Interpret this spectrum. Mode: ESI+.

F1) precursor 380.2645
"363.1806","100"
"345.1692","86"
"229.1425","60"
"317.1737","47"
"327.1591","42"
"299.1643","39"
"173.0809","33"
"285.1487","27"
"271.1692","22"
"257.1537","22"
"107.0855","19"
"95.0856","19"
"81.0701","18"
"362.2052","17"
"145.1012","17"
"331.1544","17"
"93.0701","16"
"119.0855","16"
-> Low-mass fragments fit 173.0809 C8H13O4+, 145.1012 C11H13+, 119.0855 C9H11+, 107.0855 C8H11+, 95.0856 C7H11+, 93.0701 C7H9+, 81.0701 C6H9+. Formula: undetermined. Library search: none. Observed at 7.6 min.

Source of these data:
Source given for the study: environmental samples
Mass spectrometer: Q Exactive
Run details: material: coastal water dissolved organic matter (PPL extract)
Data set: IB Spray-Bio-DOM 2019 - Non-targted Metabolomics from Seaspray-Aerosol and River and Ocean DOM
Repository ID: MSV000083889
